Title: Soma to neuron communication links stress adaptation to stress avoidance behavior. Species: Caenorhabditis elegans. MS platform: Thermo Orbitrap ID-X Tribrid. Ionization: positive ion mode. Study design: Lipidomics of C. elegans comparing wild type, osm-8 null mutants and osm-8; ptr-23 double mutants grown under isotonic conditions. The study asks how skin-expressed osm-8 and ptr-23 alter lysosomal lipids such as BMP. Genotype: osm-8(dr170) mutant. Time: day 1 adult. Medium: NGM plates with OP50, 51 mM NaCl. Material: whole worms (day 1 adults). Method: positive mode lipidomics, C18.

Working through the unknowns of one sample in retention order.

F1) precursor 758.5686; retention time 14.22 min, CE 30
578.603  2
251.259  4
250.252  6 = C17H32N+
185.077  10
184.073  100 = C5H15NO4P+
155.011  3
97.076  6
Result: Likely the lipid PC 34:2 (C42H80NO8P, [M+H]+). The spectrum may be mixed.

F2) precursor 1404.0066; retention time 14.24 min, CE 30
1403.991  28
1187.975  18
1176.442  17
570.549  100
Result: Best ion formula, uncertain: C72H132N13O14+. The selected precursor is its M+1 isotope peak.

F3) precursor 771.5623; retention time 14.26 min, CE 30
631.562  7
630.553  81
629.547  9
185.077  9
184.073  100 = C5H15NO4P+
135.117  4 = C10H15+
123.976  4
123.118  4 = C9H15+
121.102  5 = C9H13+
109.102  6 = C8H13+
109.076  5 = C6H9N2+
95.086  14 = C7H11+
81.070  8 = C6H9+
Result: Likely the lipid PC 34:4 (C42H76NO8P, [M+NH4]+).

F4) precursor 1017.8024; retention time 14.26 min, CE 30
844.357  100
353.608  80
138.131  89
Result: Best ion formula, uncertain: C54H113O16+. This ion alone may not settle the call. Some main peaks are unassigned, so the spectrum may be mixed.

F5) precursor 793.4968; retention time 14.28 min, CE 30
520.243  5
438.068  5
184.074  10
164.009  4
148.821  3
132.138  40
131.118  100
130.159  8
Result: Fragments with one fitting formula: 132.138 C7H18NO+, 131.118 C6H15N2O+, 130.159 C8H20N+.

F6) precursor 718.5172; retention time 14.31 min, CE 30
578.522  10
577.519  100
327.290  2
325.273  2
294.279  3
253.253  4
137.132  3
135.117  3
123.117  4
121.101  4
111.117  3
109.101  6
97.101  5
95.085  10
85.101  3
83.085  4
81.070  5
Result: Fragments with one fitting formula: 109.101 C8H13+, 97.101 C7H13+, 95.085 C7H11+, 81.070 C6H9+.

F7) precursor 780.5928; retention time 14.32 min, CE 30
780.596  5 = C43H83NNaO9+ precursor
118.122  100 = C6H16NO+
86.096  3
Result: Tentatively the lipid HexCer 37:1;O3 (C43H83NO9, [M+Na]+). This ion alone may not settle the call. The spectrum may be mixed.

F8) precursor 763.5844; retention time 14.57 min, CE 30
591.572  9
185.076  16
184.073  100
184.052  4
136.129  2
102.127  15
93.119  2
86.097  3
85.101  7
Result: Fragments with one fitting formula: 102.127 C6H16N+, 85.101 C6H13+.

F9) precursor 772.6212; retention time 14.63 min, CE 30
184.073  100 = C5H15NO4P+
86.096  3
Result: Ion C44H87NO7P+, likely [M+H]+ of C44H86NO7P; structure open. Likely class: Glycerophospholipids.

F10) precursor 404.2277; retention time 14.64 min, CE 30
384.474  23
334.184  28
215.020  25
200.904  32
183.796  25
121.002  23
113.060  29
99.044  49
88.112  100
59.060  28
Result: Fragments with one fitting formula: 99.044 C5H7O2+, 88.112 C5H14N+, 59.060 C2H7N2+. The spectrum may be mixed.

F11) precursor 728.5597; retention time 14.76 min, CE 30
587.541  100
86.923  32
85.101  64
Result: The ion is C41H79NO7P+. This scan alone may not settle the call.

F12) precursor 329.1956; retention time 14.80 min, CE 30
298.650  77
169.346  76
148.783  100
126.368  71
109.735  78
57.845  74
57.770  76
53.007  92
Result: Best ion formula, uncertain: C17H29O6+. This ion alone may not settle the call. Some main peaks are unassigned, so the spectrum may be mixed.

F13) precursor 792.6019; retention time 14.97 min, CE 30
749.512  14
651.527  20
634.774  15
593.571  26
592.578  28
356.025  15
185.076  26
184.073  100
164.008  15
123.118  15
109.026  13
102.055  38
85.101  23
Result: Fragments with one fitting formula: 102.055 C4H8NO2+, 85.101 C6H13+.

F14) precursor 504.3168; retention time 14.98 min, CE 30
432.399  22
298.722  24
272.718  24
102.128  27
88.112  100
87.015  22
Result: Fragments with one fitting formula: 102.128 C6H16N+, 88.112 C5H14N+. Candidate ion formulas, none certain: C25H46NO9+ 0.18. The spectrum may be mixed.

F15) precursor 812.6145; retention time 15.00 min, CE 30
711.536  6
591.578  6
279.159  3
236.992  3
222.041  3
222.014  77
185.077  4
184.073  100 = C5H15NO4P+
124.999  4
124.037  7
120.966  12
Result: Likely the lipid PC 38:3 (C46H86NO8P, [M+H]+). This scan alone may not settle the call. The spectrum may be mixed.

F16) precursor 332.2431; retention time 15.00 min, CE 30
190.220  42
137.095  62 = C9H13O+ (C8H21NO4 lost)
123.833  50
88.112  100 = C5H14N+
Result: Best ion formula, uncertain: C17H34NO5+. The spectrum may be mixed.
